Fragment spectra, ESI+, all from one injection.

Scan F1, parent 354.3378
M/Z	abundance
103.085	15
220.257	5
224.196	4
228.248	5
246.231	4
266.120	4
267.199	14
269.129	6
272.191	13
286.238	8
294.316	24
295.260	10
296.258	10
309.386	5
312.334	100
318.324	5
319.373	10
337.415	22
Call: Tentative composition C22H44NO2+. Much of the strong signal is not assigned to this ion. Retention 1590 s.

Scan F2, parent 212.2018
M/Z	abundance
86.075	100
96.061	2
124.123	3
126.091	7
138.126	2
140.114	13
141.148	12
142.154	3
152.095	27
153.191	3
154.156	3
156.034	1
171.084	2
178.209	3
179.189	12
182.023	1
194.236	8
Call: Tentative composition C13H26NO+. This scan alone may not settle the call. Much of the strong signal is not assigned to this ion. Retention 1592 s.

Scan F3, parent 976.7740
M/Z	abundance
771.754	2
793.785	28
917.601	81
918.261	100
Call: Tentative composition C56H108NNaO8P+. This scan alone may not settle the call. Much of the strong signal is not assigned to this ion. Retention 1597 s.

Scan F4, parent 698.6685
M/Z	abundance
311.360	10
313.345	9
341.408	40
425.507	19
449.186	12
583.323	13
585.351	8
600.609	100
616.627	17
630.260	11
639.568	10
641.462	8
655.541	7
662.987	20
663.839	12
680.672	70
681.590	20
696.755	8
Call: Tentative composition C43H88NO5+. Retention 1602 s.

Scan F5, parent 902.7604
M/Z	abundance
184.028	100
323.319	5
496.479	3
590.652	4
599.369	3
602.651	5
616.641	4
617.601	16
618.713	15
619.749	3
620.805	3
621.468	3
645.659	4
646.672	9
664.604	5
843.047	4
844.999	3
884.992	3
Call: Tentative composition C52H105NO8P+. Confidence 0.57. Retention 1602 s.
Peak assignments: 184.028 C8H9O3P+•; 616.641 C42H82NO+; 617.601 C38H82O3P+; 645.659 C44H85O2+; 664.604 C38H83NO5P+

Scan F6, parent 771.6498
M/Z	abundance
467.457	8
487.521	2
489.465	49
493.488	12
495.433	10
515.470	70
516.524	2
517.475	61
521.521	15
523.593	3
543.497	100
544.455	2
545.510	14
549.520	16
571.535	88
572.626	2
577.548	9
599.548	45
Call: Tentative composition C47H88NaO6+. Another ion of the same compound would help confirm this. Retention 1606 s.

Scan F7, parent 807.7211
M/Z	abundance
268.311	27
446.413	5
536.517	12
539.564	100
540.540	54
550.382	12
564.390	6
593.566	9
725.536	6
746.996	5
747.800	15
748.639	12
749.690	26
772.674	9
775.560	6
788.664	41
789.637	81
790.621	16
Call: Tentative composition C49H95N2O6+. Another ion of the same compound would help confirm this. Retention 1606 s.

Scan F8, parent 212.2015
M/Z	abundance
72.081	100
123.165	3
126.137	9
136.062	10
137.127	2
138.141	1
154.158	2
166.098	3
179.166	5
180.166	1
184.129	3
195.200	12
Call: Tentative composition C13H26NO+. Confidence 0.84. Retention 1615 s.
Peak assignments: 72.081 C4H10N+ (C9H16O lost)

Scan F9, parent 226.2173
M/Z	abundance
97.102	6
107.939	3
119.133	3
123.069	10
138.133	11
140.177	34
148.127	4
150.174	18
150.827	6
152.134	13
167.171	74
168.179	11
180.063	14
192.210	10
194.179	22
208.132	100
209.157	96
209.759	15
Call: Tentative composition C14H28NO+. This scan alone may not settle the call. Much of the strong signal is not assigned to this ion. Retention 1617 s.

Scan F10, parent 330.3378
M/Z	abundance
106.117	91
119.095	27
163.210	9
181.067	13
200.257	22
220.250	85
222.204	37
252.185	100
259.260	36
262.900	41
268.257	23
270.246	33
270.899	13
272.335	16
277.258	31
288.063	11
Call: Tentative composition C20H44NO2+. Much of the strong signal is not assigned to this ion. Retention 1623 s.

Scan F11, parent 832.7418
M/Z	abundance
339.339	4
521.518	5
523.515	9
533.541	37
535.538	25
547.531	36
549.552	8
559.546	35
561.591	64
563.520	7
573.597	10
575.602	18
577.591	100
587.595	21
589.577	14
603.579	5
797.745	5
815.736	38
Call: Tentative composition C52H98NO6+. Retention 1628 s.

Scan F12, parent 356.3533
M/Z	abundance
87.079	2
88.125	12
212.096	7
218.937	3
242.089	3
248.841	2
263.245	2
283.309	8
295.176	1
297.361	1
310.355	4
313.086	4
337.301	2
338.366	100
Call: Tentative composition C22H46NO2+. Much of the strong signal is not assigned to this ion. Retention 1630 s.

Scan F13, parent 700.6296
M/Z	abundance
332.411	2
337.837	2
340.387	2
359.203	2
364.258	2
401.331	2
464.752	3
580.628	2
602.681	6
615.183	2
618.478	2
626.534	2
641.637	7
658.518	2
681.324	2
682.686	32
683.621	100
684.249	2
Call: Tentative composition C42H86NO4S+. This scan alone may not settle the call. Retention 1631 s.

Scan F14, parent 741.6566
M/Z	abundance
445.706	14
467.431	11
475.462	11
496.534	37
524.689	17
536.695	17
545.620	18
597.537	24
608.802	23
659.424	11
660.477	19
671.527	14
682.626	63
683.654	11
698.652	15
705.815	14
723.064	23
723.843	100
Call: Tentative composition C44H89N2O4S+. Another ion of the same compound would help confirm this. Retention 1633 s.

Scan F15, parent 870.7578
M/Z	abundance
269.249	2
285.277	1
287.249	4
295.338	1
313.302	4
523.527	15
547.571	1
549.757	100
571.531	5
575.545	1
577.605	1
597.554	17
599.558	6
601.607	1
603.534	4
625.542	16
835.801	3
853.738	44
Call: Tentative composition C55H100NO6+. Much of the strong signal is not assigned to this ion. Retention 1633 s.

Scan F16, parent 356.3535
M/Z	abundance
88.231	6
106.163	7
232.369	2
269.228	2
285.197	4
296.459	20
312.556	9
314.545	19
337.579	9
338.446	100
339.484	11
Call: Composition C22H46NO2+; not identified further. This scan alone may not settle the call. Much of the strong signal is not assigned to this ion. Retention 1638 s.

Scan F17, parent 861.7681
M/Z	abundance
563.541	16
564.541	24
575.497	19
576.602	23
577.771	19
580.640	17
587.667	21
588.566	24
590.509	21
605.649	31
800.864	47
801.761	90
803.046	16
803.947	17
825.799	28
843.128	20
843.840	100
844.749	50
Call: Tentative composition C53H101N2O6+. Another ion of the same compound would help confirm this. Retention 1640 s.

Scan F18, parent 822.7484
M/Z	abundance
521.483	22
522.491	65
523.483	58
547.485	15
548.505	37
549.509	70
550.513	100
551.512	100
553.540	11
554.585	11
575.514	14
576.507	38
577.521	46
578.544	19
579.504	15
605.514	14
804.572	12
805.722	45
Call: Tentative composition C51H98NO6+. The selected precursor is its M+2 isotope peak. Retention 1640 s.

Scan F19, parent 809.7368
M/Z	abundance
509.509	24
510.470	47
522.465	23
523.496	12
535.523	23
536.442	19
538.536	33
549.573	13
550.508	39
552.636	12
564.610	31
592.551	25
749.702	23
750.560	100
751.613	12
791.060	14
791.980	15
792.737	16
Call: Tentative composition C49H97N2O6+. Another ion of the same compound would help confirm this. Retention 1641 s.

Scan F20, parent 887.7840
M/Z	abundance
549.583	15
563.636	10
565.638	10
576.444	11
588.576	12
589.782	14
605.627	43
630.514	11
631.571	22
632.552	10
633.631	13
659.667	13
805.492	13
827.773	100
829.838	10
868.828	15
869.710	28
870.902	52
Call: Tentative composition C55H103N2O6+. Another ion of the same compound would help confirm this. Confidence 0.80. Retention 1643 s.
Peak assignments: 588.576 C39H74NO2+; 605.627 C41H81O2+; 630.514 C39H68NO5+; 631.571 C41H75O4+; 633.631 C41H81N2O2+; 827.773 C54H101NO4+•

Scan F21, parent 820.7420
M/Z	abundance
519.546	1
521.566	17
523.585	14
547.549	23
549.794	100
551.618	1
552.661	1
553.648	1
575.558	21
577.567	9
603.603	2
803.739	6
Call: Tentative composition C51H98NO6+. Much of the strong signal is not assigned to this ion. Retention 1644 s.

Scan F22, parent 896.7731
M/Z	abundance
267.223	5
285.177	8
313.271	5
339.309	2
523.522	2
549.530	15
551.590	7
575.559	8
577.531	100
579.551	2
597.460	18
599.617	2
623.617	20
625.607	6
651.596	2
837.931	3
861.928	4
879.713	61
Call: Tentative composition C57H102NO6+. Retention 1645 s.

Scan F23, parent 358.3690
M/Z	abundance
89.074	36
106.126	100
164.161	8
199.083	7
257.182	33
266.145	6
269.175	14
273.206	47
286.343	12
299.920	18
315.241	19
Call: Tentative composition C22H48NO2+. Retention 1646 s.

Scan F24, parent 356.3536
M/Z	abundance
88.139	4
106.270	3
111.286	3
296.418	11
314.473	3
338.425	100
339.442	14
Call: Composition C22H46NO2+; not identified further. This scan alone may not settle the call. Much of the strong signal is not assigned to this ion. Retention 1648 s.

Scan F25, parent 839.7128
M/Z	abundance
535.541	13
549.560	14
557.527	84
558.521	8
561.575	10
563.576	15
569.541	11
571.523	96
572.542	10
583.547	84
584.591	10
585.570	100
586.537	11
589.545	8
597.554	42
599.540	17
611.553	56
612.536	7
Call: Tentative composition C52H96NaO6+. Another ion of the same compound would help confirm this. Retention 1656 s.

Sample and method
Source: Homo sapiens
Acquired on: LTQ Orbitrap Velos
Treatment: viral protein orf9c plasmid
Time: 48 h
Strain: HEK293T
Material: cells
Study: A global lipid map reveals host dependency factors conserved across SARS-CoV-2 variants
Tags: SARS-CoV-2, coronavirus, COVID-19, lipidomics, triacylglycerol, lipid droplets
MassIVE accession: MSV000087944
